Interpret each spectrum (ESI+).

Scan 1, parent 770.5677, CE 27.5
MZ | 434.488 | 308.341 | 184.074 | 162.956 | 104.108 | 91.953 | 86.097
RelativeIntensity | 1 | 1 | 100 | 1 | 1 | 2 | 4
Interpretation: Tentative composition C43H81NO8P+. Estimated probability 0.81. Elutes at 8.9 min.
Peaks:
86.097 C5H12N+
184.074 C5H15NO4P+

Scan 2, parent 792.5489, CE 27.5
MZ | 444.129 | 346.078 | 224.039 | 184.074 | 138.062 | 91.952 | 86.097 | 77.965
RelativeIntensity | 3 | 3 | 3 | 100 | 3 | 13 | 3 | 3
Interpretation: Tentative composition C45H79NO8P+. Elutes at 9.1 min.
Peaks:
184.074 C5H15NO4P+

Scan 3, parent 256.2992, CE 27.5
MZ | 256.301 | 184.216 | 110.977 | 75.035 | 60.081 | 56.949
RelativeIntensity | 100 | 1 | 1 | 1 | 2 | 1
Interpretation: Composition C17H38N+; not identified further. Elutes at 8.7 min.

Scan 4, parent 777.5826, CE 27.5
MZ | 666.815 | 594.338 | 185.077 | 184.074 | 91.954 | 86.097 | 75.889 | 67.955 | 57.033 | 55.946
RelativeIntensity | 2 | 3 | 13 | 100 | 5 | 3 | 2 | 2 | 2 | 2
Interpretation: A weak lead: PC 34:1;O, C42H82NO9P, [M+H]+. The selected precursor is its M+1 isotope peak. Estimated probability 0.65. Elutes at 8.5 min.

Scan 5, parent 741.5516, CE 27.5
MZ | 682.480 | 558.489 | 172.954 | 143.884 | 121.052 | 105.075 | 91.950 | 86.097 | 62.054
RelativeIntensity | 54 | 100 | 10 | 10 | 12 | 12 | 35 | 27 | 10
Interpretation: Tentative composition C39H79N2NaO7P+. Estimated probability 0.72. Elutes at 8.0 min.
Peaks:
86.097 C5H12N+
682.480 C36H70NNaO7P+ loss of C3H9N

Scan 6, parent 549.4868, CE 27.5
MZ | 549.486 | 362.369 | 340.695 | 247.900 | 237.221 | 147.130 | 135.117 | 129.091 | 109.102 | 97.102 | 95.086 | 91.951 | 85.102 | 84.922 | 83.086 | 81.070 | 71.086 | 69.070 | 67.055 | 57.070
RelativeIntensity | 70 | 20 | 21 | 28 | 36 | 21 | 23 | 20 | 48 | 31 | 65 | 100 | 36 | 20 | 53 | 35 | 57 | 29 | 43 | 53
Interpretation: Composition C35H65O4+; not identified further. Class: Glycerolipids. This scan alone may not settle the call. Estimated probability 0.98. Elutes at 7.8 min.
Peaks:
57.070 C4H9+
67.055 C5H7+
69.070 C5H9+
71.086 C5H11+
81.070 C6H9+
83.086 C6H11+
85.102 C6H13+
95.086 C7H11+
97.102 C7H13+
109.102 C8H13+
129.091 C7H13O2+
135.117 C10H15+
237.221 C16H29O+
549.486 C35H65O4+ (precursor)

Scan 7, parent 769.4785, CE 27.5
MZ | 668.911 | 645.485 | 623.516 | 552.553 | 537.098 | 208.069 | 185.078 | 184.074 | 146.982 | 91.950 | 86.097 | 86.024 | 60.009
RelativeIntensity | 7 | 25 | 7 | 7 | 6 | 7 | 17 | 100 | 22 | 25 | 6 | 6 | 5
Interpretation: Formula: undetermined. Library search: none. The spectrum may be mixed. Elutes at 8.5 min.

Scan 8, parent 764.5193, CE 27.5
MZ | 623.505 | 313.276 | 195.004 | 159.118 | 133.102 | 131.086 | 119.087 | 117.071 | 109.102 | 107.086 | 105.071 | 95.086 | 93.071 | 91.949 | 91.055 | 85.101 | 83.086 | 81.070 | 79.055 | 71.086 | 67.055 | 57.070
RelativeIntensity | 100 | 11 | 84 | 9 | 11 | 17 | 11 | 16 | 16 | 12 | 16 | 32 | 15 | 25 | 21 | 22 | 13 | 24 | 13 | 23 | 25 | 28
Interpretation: Tentative composition C43H75NO8P+. Class: Glycerophospholipids. Estimated probability 0.86. Elutes at 8.9 min.
Peaks:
57.070 C4H9+
67.055 C5H7+
71.086 C5H11+
79.055 C6H7+
81.070 C6H9+
83.086 C6H11+
85.101 C6H13+
91.055 C7H7+
93.071 C7H9+
95.086 C7H11+
105.071 C8H9+
107.086 C8H11+
109.102 C8H13+
117.071 C9H9+
119.087 C9H11+
131.086 C10H11+
133.102 C10H13+
159.118 C12H15+
313.276 C19H37O3+
623.505 C41H67O4+

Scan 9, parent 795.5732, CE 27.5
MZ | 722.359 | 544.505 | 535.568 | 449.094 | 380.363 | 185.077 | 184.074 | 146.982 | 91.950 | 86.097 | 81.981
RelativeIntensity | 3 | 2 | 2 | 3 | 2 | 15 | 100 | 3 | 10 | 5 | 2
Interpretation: Tentative composition C45H81NO8P+. Elutes at 8.7 min.

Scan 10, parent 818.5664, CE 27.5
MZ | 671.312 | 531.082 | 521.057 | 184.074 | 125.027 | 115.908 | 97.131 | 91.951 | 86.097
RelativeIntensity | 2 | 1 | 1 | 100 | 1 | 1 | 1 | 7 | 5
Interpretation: Tentative composition C47H81NO8P+. Estimated probability 0.71. Elutes at 7.8 min.
Peaks:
86.097 C5H12N+
184.074 C5H15NO4P+

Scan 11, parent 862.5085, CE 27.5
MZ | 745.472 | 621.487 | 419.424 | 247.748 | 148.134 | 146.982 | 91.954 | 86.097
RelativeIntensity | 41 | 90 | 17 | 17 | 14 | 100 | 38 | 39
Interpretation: Formula: undetermined. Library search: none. Elutes at 8.0 min.

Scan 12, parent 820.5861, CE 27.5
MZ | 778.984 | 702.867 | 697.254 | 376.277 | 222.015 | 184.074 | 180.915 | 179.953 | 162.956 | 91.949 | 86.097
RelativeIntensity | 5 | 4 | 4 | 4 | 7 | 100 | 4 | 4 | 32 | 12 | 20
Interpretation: Composition C47H83NO8P+; not identified further. Class: Glycerophospholipids. This scan alone may not settle the call. Estimated probability 0.98. Elutes at 8.8 min.
Peaks:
86.097 C5H12N+
184.074 C5H15NO4P+

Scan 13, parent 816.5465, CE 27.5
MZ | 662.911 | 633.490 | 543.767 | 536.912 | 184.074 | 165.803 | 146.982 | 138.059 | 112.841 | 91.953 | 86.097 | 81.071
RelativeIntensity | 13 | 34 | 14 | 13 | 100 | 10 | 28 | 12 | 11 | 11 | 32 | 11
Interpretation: Formula: undetermined. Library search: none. Elutes at 8.7 min.

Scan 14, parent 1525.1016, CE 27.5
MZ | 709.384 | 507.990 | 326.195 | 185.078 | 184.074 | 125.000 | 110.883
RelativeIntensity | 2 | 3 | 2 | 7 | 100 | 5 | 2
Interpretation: Probably PC 34:4, C42H76NO8P, as [2M+NH4]+. This ion alone may not settle the call. Estimated probability 0.74. Elutes at 9.4 min.
Peaks:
125.000 C2H6O4P+
184.074 C5H15NO4P+

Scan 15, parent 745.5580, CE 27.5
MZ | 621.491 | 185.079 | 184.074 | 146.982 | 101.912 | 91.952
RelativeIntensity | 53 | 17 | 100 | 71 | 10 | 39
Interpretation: Tentative composition C41H79NO8P+. The spectrum may be mixed. Elutes at 8.9 min.

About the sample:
Mass spectrometer: Thermo Q Exactive Orbitrap
Study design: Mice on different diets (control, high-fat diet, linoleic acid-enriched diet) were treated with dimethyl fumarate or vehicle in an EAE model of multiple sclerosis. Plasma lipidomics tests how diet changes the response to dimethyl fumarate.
Sample metadata: run type: pooled QC; material: Blood (plasma); chromatography: Reversed phase; Thermo Acclaim C30 (150 x 2.1mm,3um)
Data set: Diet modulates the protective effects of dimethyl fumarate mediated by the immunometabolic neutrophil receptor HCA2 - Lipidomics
